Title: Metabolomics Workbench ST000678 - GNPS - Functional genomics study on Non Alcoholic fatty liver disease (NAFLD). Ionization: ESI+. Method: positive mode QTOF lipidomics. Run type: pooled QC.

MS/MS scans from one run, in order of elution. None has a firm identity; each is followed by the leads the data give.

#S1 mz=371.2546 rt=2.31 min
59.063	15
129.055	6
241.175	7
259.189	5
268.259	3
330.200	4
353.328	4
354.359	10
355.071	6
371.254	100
Ion formula probably C19H40KO4+. Another ion of the same compound would help confirm this.

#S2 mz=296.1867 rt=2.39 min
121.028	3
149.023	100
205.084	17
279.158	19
[M+NH4]+ of C16H22O4; probably Dibutyl phthalate, CCCCOC(=O)c1ccccc1C(=O)OCCCC or a near isomer.
Peak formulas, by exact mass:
  279.158 C16H23O4+ loss of NH3
  149.023 C8H5O3+ loss of C8H21NO
Possible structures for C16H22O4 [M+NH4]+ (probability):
  Dibutyl phthalate, CCCCOC(=O)c1ccccc1C(=O)OCCCC 0.45
  Diisobutyl phthalate, CC(C)COC(=O)c1ccccc1C(=O)OCC(C)C 0.03
  not listed 0.52

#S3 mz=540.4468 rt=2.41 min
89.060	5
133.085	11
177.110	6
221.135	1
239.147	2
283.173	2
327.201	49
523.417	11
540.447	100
Ion C28H62NO8+, likely [M+NH4]+ of C28H58O8; structure open.
Peak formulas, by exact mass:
  540.447 C28H62NO8+ (precursor)
  523.417 C28H59O8+ loss of NH3
  327.201 C14H31O8+
Possible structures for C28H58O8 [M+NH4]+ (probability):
  CCCCCCCCCCCCCCOCCOCCOCCOCCOCCOCCOCCO 0.26
  CCCCCCCCCCCCC(C)OCCOCCOCCOCCOCCOCCOCCO (in silico) 0.06
  not listed 0.68

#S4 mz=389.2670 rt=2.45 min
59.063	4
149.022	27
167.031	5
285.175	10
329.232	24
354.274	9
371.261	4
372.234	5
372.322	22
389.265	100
Ion formula C24H37O4+; adduct and structure open. A better scan would help confirm this.

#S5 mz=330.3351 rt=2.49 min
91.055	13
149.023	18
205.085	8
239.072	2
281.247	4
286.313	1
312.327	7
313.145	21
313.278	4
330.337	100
Ion formula probably C20H44NO2+.

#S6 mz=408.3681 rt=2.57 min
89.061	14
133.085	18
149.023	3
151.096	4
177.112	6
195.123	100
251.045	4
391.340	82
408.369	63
Tentatively 2-[2-[2-(2-tetradecoxyethoxy)ethoxy]ethoxy]ethanol, CCCCCCCCCCCCCCOCCOCCOCCOCCO or a related isomer (C22H46O5, [M+NH4]+). Class: Organooxygen compounds.
Peak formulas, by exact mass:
  408.369 C22H50NO5+ (precursor)
  391.340 C22H47O5+ loss of NH3
  195.123 C8H19O5+
Possible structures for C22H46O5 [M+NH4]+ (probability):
  2-[2-[2-(2-tetradecoxyethoxy)ethoxy]ethoxy]ethanol, CCCCCCCCCCCCCCOCCOCCOCCOCCO 0.51
  not listed 0.49

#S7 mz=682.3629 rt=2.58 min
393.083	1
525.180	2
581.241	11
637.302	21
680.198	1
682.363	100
Mass differences fit C2H7N to 637.302. Formula candidates: C35H56NO10S+ 0.13.

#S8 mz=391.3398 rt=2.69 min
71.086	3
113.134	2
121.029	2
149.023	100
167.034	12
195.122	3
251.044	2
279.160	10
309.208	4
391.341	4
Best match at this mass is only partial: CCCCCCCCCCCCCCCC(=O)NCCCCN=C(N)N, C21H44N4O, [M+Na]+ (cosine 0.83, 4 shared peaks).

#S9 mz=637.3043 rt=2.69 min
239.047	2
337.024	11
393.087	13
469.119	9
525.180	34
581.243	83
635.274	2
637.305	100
Ion formula probably C33H51O8P2+. Another ion of the same compound would help confirm this.
Peak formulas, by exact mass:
  637.305 C33H51O8P2+ (precursor)
  581.243 C29H43O8P2+ loss of C4H8
  525.180 C25H35O8P2+ loss of C8H16
  469.119 C21H27O8P2+ loss of C12H24
  393.087 C15H23O8P2+

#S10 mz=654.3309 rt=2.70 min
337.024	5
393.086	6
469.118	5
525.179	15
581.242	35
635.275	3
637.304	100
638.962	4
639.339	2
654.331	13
Tentatively CC(C)(C)c1ccc(OP2(=O)OCC3(CO2)COP(=O)(Oc2ccc(C(C)(C)C)cc2C(C)(C)C)OC3)c(C(C)(C)C)c1 (C33H50O8P2, [M+NH4]+).
Peak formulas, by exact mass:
  654.331 C33H54NO8P2+ (precursor)
  637.304 C33H51O8P2+ loss of NH3
  581.242 C29H43O8P2+ loss of C4H11N
  525.179 C25H35O8P2+ loss of C8H19N
  469.118 C21H27O8P2+ loss of C12H27N
  393.086 C15H23O8P2+
Possible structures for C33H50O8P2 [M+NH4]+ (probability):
  CC(C)(C)c1ccc(OP2(=O)OCC3(CO2)COP(=O)(Oc2ccc(C(C)(C)C)cc2C(C)(C)C)OC3)c(C(C)(C)C)c1 0.63
  not listed 0.37

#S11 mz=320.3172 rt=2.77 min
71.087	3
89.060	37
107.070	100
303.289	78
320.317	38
Tentatively 2-(2-tetradecoxyethoxy)ethanol, CCCCCCCCCCCCCCOCCOCCO or a related isomer (C18H38O3, [M+NH4]+).
Peak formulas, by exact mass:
  320.317 C18H42NO3+ (precursor)
  303.289 C18H39O3+ loss of NH3
  107.070 C4H11O3+
Possible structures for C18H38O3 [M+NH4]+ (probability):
  2-(2-tetradecoxyethoxy)ethanol, CCCCCCCCCCCCCCOCCOCCO 0.62
  not listed 0.38

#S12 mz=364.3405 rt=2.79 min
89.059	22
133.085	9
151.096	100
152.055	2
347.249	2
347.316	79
[M+NH4]+ of C20H42O4; probably 2-[2-(2-tetradecoxyethoxy)ethoxy]ethanol, CCCCCCCCCCCCCCOCCOCCOCCO or a near isomer. Class: Organooxygen compounds.
Peak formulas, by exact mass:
  347.316 C20H43O4+ loss of NH3
  151.096 C6H15O4+
Possible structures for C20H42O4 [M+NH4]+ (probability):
  2-[2-(2-tetradecoxyethoxy)ethoxy]ethanol, CCCCCCCCCCCCCCOCCOCCOCCO 0.72
  not listed 0.28

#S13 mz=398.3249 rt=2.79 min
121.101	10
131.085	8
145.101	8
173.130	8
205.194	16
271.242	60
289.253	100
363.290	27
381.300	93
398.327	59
Ion C23H44NO4+, likely [M+NH4]+ of C23H40O4; structure open.
Peak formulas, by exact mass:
  398.327 C23H44NO4+ (precursor)
  381.300 C23H41O4+ loss of NH3
  363.290 C23H39O3+ loss of H2O + NH3
  289.253 C20H33O+ loss of C3H11NO3
  271.242 C20H31+ loss of C3H13NO4
  205.194 C15H25+ loss of C8H19NO4
  145.101 C11H13+
  131.085 C10H11+
  121.101 C9H13+

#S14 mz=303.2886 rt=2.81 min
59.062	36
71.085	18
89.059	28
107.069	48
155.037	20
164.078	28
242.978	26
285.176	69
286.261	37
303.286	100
Ion formula probably C18H39O3+. Another ion of the same compound would help confirm this.

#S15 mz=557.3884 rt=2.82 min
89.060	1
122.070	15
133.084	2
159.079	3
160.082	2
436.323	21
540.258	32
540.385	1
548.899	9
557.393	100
Ion formula probably C32H53N4O2S+. A better scan would help confirm this.
